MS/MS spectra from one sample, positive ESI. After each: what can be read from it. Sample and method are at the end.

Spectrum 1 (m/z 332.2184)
peak 55.0552 I=10 = C4H7+; peak 56.0504 I=6 = C3H6N+; peak 70.0660 I=13 = C4H8N+; peak 72.0816 I=100 = C4H10N+; peak 74.0609 I=47 = C3H8NO+; peak 84.0816 I=6 = C5H10N+; peak 86.0972 I=27 = C5H12N+; peak 128.1074 I=21 = C7H14NO+; peak 132.1023 I=13 = C6H14NO2+; peak 173.1291 I=34 = C8H17N2O2+; peak 201.1240 I=63 = C9H17N2O3+; peak 233.1500 I=28 = C10H21N2O4+ (C5H9NO lost); peak 314.2090 I=7 = C15H28N3O4+ (H2O lost); peak 332.2200 I=8 = C15H30N3O5+ precursor
Annotation?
Ion C15H30N3O5+, likely [M+H]+ of C15H29N3O5; structure open. Estimated probability 0.96. Retention 135 s.
Ranked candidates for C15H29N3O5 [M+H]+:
  Leu-Thr-Val, CC(C)CC(N)C(=O)NC(C(=O)NC(C(=O)O)C(C)C)C(C)O 0.07
  Val-Thr-Leu, CC(C)CC(NC(=O)C(NC(=O)C(N)C(C)C)C(C)O)C(=O)O 0.07
  none of these 0.86

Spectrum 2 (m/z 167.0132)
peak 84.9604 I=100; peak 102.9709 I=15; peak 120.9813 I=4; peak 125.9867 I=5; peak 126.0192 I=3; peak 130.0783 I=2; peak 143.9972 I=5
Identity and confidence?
Reads as inorganic or metal-containing ion. Estimated probability 0.80. Retention 135 s.

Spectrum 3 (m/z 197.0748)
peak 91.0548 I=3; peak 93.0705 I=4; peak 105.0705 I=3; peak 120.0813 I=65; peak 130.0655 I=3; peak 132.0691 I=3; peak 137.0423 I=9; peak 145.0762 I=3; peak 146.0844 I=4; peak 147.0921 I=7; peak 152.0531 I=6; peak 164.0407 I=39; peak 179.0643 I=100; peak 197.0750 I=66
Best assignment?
Mass differences fit H2O to 179.0643. Tentative formulas, best first: C9H13N2OS+ (score 0.70, explains 97%). Top candidate: [M+H]+ of C9H12N2OS. If C9H13N2OS+: assigned ions: 179.0643 C9H11N2S+, 152.0531 C8H10NS+, 147.0921 C9H11N2+, 137.0423 C8H9S+, 120.0813 C8H10N+. Retention 136 s.

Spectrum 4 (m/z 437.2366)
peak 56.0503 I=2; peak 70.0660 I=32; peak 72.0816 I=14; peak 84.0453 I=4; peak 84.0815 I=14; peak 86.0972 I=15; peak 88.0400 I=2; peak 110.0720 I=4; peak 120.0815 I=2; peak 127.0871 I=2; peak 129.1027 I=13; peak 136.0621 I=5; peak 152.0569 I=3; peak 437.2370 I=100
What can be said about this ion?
Small ions: 120.0815 C8H10N+, 110.0720 C5H8N3+, 88.0400 C3H6NO2+, 86.0972 C5H12N+, 84.0815 C5H10N+, 84.0453 C4H6NO+, 72.0816 C4H10N+, 70.0660 C4H8N+, 56.0503 C3H6N+. Commonly read as 86.0972 (leucine or isoleucine immonium), 84.0815 (lysine or pipecolate immonium), 70.0660 (proline immonium), though other structures fit. Retention 136 s.

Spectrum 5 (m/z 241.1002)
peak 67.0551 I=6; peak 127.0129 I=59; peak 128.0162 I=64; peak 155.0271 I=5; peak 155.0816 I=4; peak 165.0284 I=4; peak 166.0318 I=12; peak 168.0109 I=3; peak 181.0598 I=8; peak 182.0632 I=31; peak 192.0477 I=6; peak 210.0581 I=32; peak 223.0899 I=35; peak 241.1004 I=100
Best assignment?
Likely iron adduct ion: FeC10H21N2O+. Estimated probability 0.90. Retention 136 s.

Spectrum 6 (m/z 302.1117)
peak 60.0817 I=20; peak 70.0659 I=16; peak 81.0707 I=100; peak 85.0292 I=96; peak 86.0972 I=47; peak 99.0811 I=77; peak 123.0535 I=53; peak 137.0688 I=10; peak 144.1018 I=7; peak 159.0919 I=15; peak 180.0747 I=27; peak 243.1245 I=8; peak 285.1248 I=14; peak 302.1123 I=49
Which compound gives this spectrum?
Small ions: 99.0811 C6H11O+, 86.0972 C5H12N+, 85.0292 C4H5O2+, 81.0707 C6H9+, 70.0659 C4H8N+, 60.0817 C3H10N+. Commonly read as 86.0972 (leucine or isoleucine immonium), 85.0292 (the acylcarnitine marker), 70.0659 (proline immonium), though other structures fit. Retention 137 s.

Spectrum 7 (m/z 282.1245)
peak 69.0709 I=3; peak 84.0814 I=3; peak 91.0549 I=13 = C7H7+; peak 103.0549 I=17 = C8H7+; peak 107.0499 I=4 = C7H7O+; peak 118.0657 I=33 = C8H8N+; peak 120.0450 I=100 = C7H6NO+; peak 120.0812 I=5 = C8H10N+; peak 134.0971 I=4; peak 145.0764 I=3; peak 191.0695 I=12 = C9H9N3O2+•; peak 222.0920 I=49 = C15H12NO+ (CH4N2O lost); peak 265.0974 I=50; peak 282.1241 I=75 = C16H16N3O2+ precursor
What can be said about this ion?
Ion formula probably C16H16N3O2+. Estimated probability 0.59. Retention 138 s.

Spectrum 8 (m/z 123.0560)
peak 53.0395 I=1 = C4H5+ (C2H2N2O lost); peak 67.0552 I=1 = C5H7+ (CN2O lost); peak 80.0503 I=19 = C5H6N+ (HNCO lost); peak 81.0707 I=1; peak 95.0498 I=11; peak 96.0451 I=6 = C5H6NO+ (HCN lost); peak 100.0252 I=1; peak 106.0294 I=1 = C6H4NO+ (NH3 lost); peak 123.0558 I=100 = C6H7N2O+ precursor
What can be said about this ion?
[M+H]+ of C6H6N2O; a weak lead is Nicotinamide, NC(=O)c1cccnc1 or something close to it. Estimated probability 0.67. Retention 138 s.
Ranked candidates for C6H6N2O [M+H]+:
  Nicotinamide, NC(=O)c1cccnc1 0.48
  none of these 0.52

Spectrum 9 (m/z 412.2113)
peak 60.0817 I=13 = C3H10N+; peak 67.0551 I=7 = C5H7+; peak 70.0660 I=6 = C4H8N+; peak 71.0738 I=5; peak 84.0816 I=3; peak 86.0972 I=43 = C5H12N+; peak 98.9848 I=2; peak 104.1076 I=100 = C5H14NO+; peak 109.1018 I=7 = C8H13+; peak 125.0004 I=22 = C2H6O4P+; peak 184.0739 I=87 = C5H15NO4P+; peak 229.1447 I=3; peak 394.2002 I=7 = C17H33NO7P+ (H2O lost); peak 412.2104 I=52 = C17H35NO8P+ precursor
What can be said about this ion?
Tentatively the lipid LPC 9:1;O (C17H34NO8P, [M+H]+). Estimated probability 0.76. Retention 138 s.

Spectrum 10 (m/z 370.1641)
peak 62.0609 I=22 = C2H8NO+; peak 67.0551 I=47 = C5H7+; peak 70.0659 I=26 = C4H8N+; peak 81.0707 I=30 = C6H9+; peak 95.0863 I=31 = C7H11+; peak 109.1019 I=62 = C8H13+; peak 147.1172 I=19 = C11H15+; peak 148.1210 I=12; peak 161.1333 I=12 = C12H17+; peak 173.1179 I=12 = C9H17O3+; peak 229.1441 I=100 = C12H21O4+; peak 309.1099 I=35; peak 334.1424 I=18 = C14H25NO6P+ (2 H2O lost); peak 352.1530 I=53 = C14H27NO7P+ (H2O lost)
What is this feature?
Tentatively the lipid LPE 9:1;O (C14H28NO8P, [M+H]+). Estimated probability 0.91. Retention 139 s.

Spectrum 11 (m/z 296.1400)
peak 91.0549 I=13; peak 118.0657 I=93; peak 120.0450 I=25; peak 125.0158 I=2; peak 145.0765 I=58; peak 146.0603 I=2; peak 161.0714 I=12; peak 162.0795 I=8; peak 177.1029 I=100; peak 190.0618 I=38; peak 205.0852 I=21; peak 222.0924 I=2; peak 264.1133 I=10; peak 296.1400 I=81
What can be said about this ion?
Tentative formulas, best first: C17H18N3O2+ (score 0.81, explains 90%). Top candidate: [M+H]+ of C17H17N3O2. If C17H18N3O2+: fragments: 190.0618 C9H8N3O2+, 177.1029 C10H13N2O+, 161.0714 C9H9N2O+, 145.0765 C9H9N2+, 120.0450 C7H6NO+, 118.0657 C8H8N+, 91.0549 C7H7+. Retention 140 s.

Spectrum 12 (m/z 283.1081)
peak 91.0549 I=55 = C7H7+; peak 120.0449 I=43 = C7H6NO+; peak 136.0762 I=17 = C8H10NO+; peak 137.0714 I=100 = C7H9N2O+; peak 255.1133 I=16 = C15H15N2O2+ (CO lost); peak 283.1082 I=64 = C16H15N2O3+ precursor
What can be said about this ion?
Ion formula probably C16H15N2O3+. Estimated probability 0.73. Retention 140 s.

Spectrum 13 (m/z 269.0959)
peak 57.0708 I=11 = C4H9+; peak 67.0551 I=7 = C5H7+; peak 69.0706 I=8 = C5H9+; peak 71.0864 I=9 = C5H11+; peak 79.0550 I=7 = C6H7+; peak 81.0706 I=11 = C6H9+; peak 93.0707 I=10 = C7H9+; peak 95.0863 I=8 = C7H11+; peak 120.0813 I=100 = C8H10N+; peak 132.0811 I=6 = C9H10N+; peak 180.0487 I=6 = C9H10NOS+ (C3H7NO2 lost); peak 191.0639 I=8; peak 251.2016 I=16; peak 269.0963 I=57 = C12H17N2O3S+ precursor
What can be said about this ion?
Ion formula probably C12H17N2O3S+. Estimated probability 0.54. Retention 141 s.
Ranked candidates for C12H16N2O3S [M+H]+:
  Phe-Cys, NC(Cc1ccccc1)C(=O)NC(CS)C(=O)O 0.12
  none of these 0.88

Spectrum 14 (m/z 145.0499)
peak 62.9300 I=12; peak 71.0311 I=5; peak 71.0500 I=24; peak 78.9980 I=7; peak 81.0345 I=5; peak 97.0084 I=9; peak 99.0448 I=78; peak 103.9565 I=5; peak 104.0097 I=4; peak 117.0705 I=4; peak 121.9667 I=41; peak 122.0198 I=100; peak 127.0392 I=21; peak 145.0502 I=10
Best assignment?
Ion formula C6H9O4+; adduct and structure open. Much of the strong signal is not assigned to this ion. Retention 141 s.

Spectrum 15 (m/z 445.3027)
peak 70.0660 I=26 = C4H8N+; peak 72.0816 I=60 = C4H10N+; peak 74.0608 I=43 = C3H8NO+; peak 86.0971 I=100 = C5H12N+; peak 89.0604 I=30; peak 120.0450 I=22 = C7H6NO+; peak 185.1651 I=31 = C10H21N2O+; peak 188.0589 I=27 = C10H8N2O2+•; peak 189.0671 I=24 = C10H9N2O2+; peak 213.1610 I=19 = C11H21N2O2+; peak 233.1502 I=66 = C10H21N2O4+; peak 265.0979 I=27; peak 266.1046 I=61; peak 314.2084 I=25 = C15H28N3O4+
Identity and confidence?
Ion C21H41N4O6+, likely [M+H]+ of C21H40N4O6; structure open. This scan alone may not settle the call. Estimated probability 0.90. Retention 142 s.

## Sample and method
Species: Mus musculus
Acquired on: Q Exactive Plus
Material: lung tissue
Health: healthy
Treatment: uninfected control
Method: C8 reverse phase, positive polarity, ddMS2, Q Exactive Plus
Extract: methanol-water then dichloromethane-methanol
Latitude and longitude as deposited: 35.19 N, 97.44 W
Dataset: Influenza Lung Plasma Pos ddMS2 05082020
